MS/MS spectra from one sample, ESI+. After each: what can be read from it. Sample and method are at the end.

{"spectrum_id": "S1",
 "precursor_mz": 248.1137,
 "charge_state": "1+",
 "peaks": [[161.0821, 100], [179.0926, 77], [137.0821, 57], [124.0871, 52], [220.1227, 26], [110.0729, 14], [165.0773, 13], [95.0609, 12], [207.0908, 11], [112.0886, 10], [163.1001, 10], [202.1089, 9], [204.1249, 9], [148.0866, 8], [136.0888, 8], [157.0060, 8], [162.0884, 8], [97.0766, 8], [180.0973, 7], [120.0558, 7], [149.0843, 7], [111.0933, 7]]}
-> Ion formula probably C11H14N5O2+. Retention 10.7 min.
Annotated peaks: m/z 204.1249 C10H14N5+ (CO2 lost); m/z 202.1089 C10H12N5+ (CH2O2 lost); m/z 179.0926 C8H11N4O+ (C3H3NO lost); m/z 165.0773 C7H9N4O+ (C4H5NO lost); m/z 161.0821 C8H9N4+ (C3H5NO2 lost); m/z 148.0866 C8H10N3+; m/z 137.0821 C6H9N4+; m/z 124.0871 C6H10N3+; m/z 120.0558 C6H6N3+; m/z 97.0766 C5H9N2+; m/z 95.0609 C5H7N2+

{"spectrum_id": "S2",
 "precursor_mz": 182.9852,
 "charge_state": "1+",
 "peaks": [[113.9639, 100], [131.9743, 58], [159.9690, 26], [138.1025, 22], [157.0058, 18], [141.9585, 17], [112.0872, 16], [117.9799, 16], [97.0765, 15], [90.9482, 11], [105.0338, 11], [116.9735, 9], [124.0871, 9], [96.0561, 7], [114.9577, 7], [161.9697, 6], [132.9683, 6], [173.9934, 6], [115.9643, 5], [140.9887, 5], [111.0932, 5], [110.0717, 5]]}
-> Reads as inorganic or metal-containing ion. Retention 10.7 min.

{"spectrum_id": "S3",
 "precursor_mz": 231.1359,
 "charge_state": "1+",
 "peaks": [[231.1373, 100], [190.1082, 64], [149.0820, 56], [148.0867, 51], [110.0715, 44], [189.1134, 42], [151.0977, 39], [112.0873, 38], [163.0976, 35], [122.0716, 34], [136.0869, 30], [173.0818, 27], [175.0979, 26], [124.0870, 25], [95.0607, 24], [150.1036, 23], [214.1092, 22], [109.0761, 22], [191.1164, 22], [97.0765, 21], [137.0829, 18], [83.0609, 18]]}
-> Ion formula probably C11H15N6+. Retention 10.7 min.
Annotated peaks: m/z 231.1373 C11H15N6+ precursor; m/z 214.1092 C11H12N5+ (NH3 lost); m/z 191.1164 C9H13N5+•; m/z 189.1134 C10H13N4+ (CH2N2 lost); m/z 175.0979 C9H11N4+ (C2H4N2 lost); m/z 163.0976 C8H11N4+ (C3H4N2 lost); m/z 151.0977 C7H11N4+ (C4H4N2 lost); m/z 150.1036 C8H12N3+ (C3H3N3 lost); m/z 149.0820 C7H9N4+ (C4H6N2 lost); m/z 148.0867 C8H10N3+ (C3H5N3 lost); m/z 137.0829 C6H9N4+ (C5H6N2 lost); m/z 136.0869 C7H10N3+ (C4H5N3 lost); m/z 124.0870 C6H10N3+; m/z 122.0716 C6H8N3+; m/z 112.0873 C5H10N3+; m/z 110.0715 C5H8N3+; m/z 109.0761 C6H9N2+; m/z 97.0765 C5H9N2+; m/z 95.0607 C5H7N2+; m/z 83.0609 C4H7N2+

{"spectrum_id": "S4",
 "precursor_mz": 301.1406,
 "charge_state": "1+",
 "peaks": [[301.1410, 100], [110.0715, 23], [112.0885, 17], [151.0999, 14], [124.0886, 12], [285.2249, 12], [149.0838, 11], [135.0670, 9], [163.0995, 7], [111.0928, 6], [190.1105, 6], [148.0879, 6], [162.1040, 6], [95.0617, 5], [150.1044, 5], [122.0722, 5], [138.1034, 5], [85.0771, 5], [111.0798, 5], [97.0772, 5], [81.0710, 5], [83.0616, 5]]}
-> By mass alone: 138.1034 C7H12N3+, 135.0670 C6H7N4+, 111.0928 C6H11N2+, 110.0715 C5H8N3+. Often a marker: 110.0715 (histidine immonium); isomers are possible. Tentative formulas, best first: C14H17N6O2+ (score 0.24, explains 78%). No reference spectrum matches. Retention 10.8 min.

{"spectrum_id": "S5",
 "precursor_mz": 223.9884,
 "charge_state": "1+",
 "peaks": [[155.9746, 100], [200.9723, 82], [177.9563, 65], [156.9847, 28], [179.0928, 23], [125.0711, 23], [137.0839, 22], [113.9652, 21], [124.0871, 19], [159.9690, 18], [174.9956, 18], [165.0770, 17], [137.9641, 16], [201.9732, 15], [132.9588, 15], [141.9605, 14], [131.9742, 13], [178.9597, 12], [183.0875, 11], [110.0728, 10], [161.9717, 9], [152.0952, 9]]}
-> Reads as inorganic or metal-containing ion. Retention 10.8 min.

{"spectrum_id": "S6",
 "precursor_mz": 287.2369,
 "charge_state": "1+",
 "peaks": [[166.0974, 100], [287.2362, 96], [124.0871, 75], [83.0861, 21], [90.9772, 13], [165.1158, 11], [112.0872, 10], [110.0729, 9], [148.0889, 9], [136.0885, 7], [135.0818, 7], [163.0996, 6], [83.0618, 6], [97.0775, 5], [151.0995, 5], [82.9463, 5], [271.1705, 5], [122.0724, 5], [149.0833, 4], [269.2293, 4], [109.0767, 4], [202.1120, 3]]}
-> By mass alone: 83.0861 C6H11+. Formula: undetermined. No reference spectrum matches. Retention 10.8 min.

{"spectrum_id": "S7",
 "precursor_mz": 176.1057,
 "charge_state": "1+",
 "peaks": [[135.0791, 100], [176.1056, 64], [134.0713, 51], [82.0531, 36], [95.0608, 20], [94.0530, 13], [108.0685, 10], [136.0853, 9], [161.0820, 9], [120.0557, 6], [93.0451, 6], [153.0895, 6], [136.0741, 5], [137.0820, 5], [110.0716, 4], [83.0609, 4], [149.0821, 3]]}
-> By mass alone: 134.0713 C7H8N3+, 120.0557 C6H6N3+. Formula: undetermined. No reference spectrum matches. Retention 10.8 min.

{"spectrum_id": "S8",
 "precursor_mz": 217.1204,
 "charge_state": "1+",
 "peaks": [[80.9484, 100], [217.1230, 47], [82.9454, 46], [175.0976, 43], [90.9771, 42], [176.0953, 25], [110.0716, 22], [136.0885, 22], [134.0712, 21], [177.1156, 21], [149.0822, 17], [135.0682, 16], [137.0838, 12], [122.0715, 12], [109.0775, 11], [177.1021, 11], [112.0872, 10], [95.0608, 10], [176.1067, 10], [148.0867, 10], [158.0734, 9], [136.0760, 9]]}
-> Ion formula probably C10H13N6+. This scan alone may not settle the call. Some main peaks are unassigned, so the spectrum may be mixed. Retention 10.8 min.

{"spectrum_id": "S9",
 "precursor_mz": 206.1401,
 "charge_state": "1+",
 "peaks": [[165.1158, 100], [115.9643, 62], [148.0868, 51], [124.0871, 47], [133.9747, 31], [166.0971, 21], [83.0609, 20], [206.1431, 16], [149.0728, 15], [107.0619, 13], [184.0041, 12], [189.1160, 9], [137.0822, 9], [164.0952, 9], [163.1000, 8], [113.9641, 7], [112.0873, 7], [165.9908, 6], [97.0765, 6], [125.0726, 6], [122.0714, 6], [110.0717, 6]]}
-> The ion is C10H16N5+. This scan alone may not settle the call. Some main peaks are unassigned, so the spectrum may be mixed. Retention 10.9 min.

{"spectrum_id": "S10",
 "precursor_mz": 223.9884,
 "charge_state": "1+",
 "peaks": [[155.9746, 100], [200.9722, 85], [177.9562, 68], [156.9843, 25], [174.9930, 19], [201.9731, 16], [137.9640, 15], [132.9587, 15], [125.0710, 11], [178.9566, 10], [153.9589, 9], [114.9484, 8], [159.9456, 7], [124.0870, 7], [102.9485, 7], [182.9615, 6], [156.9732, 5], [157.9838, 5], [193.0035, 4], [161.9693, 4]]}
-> Reads as inorganic or metal-containing ion. Retention 10.9 min.

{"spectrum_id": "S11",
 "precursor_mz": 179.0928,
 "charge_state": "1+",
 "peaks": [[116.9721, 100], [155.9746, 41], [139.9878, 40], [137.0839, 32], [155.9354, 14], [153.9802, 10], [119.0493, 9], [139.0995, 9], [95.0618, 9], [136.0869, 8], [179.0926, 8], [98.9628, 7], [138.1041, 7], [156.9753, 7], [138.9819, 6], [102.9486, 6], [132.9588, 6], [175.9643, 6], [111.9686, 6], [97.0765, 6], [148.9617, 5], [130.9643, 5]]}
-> The ion is C8H11N4O+. This scan alone may not settle the call. Some main peaks are unassigned, so the spectrum may be mixed. Retention 10.9 min.

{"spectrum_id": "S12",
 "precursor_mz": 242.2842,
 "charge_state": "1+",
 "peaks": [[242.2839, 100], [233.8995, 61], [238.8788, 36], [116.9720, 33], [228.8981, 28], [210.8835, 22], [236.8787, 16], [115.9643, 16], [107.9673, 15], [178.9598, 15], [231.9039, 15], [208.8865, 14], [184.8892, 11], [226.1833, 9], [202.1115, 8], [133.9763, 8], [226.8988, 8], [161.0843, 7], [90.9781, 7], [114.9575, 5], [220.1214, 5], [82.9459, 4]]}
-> Ion formula probably C16H36N+. This scan alone may not settle the call. Some main peaks are unassigned, so the spectrum may be mixed. Retention 10.9 min.

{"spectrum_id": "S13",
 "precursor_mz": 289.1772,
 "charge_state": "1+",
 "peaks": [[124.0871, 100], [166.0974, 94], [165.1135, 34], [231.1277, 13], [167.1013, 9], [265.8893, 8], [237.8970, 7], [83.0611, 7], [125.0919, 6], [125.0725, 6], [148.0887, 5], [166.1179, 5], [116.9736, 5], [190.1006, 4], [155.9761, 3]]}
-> Likely formula C14H20N6O ([M+H]+, ion C14H21N6O+). This scan alone may not settle the call. Retention 10.9 min.
Annotated peaks: m/z 166.0974 C8H12N3O+; m/z 165.1135 C8H13N4+; m/z 124.0871 C6H10N3+; m/z 83.0611 C4H7N2+

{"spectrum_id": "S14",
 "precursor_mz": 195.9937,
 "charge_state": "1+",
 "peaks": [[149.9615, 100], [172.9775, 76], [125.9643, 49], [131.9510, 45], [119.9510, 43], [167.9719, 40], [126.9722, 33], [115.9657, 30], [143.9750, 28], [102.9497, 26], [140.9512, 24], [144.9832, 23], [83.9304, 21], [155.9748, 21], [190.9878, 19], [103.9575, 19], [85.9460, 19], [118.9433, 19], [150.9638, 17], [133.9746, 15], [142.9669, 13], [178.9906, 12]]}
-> Reads as inorganic or metal-containing ion. Retention 11.0 min.

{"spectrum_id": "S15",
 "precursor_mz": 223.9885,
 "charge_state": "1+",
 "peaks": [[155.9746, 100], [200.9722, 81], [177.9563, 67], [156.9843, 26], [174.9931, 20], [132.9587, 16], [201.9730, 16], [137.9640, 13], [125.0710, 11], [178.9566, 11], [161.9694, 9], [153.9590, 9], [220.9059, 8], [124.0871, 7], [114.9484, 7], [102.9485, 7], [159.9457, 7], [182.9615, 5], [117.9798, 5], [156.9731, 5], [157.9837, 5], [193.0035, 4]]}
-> Reads as inorganic or metal-containing ion. Retention 11.0 min.

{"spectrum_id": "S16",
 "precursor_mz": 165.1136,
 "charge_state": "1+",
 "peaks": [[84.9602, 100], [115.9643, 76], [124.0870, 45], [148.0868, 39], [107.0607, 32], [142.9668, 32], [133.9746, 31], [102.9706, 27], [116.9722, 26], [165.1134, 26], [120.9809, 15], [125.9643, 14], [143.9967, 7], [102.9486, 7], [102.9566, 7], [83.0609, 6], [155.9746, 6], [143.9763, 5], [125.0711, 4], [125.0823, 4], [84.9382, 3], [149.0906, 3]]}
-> Ion formula probably C8H13N4+. Some main peaks are unassigned, so the spectrum may be mixed. Retention 11.0 min.

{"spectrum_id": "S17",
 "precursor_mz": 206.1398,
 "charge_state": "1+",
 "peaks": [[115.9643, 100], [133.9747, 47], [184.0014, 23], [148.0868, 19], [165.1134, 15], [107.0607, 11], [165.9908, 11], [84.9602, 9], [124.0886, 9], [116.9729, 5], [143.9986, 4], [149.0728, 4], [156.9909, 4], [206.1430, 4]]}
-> The ion is C10H16N5+. This scan alone may not settle the call. Some main peaks are unassigned, so the spectrum may be mixed. Retention 11.0 min.

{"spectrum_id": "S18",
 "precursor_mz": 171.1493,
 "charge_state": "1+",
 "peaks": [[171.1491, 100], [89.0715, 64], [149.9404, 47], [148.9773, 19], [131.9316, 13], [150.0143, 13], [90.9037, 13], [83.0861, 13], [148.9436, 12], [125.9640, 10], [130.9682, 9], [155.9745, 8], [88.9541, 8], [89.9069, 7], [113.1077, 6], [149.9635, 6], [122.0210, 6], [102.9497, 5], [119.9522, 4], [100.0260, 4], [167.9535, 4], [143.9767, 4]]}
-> Likely formula C9H18N2O ([M+H]+, ion C9H19N2O+). Retention 11.0 min.

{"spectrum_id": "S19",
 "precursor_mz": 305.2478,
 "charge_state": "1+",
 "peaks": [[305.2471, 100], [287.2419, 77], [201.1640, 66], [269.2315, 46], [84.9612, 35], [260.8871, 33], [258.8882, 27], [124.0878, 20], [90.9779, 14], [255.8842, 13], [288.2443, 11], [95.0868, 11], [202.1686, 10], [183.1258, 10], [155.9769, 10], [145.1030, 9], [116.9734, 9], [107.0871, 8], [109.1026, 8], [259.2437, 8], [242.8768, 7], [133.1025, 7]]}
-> The ion is C20H33O2+. Some main peaks are unassigned, so the spectrum may be mixed. Retention 11.0 min.

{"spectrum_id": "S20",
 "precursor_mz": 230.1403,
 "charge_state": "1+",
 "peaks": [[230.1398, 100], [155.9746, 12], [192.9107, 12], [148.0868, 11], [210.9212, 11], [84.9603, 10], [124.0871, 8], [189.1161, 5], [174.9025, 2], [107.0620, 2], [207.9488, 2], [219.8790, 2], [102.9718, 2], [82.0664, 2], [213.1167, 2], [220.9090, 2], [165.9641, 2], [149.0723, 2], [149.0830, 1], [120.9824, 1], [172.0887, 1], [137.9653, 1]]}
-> Ion formula probably C12H16N5+. Retention 11.0 min.

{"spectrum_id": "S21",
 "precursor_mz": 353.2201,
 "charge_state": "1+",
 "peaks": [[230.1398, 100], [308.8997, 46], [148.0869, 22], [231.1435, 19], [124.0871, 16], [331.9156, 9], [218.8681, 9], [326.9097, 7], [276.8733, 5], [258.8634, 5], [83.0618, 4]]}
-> Probably not a sample metabolite as such: magnesium adduct ion, MgC13H35N3O4S+. Retention 11.0 min.

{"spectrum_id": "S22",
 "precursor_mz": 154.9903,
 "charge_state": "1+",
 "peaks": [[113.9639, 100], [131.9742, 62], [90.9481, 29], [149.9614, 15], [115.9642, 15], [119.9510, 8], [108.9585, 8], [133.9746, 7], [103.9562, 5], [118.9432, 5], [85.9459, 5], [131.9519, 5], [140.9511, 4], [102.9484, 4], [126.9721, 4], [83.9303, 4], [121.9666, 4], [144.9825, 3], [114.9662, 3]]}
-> Reads as inorganic or metal-containing ion. Retention 11.0 min.

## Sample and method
Acquired on: Q Exactive
Preparation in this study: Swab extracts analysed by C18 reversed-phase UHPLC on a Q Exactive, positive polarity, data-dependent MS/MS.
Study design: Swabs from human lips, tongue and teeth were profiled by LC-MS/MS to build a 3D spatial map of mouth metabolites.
This injection: run type: standard; method: C18 RP-UHPLC, Q Exactive, positive mode
Study: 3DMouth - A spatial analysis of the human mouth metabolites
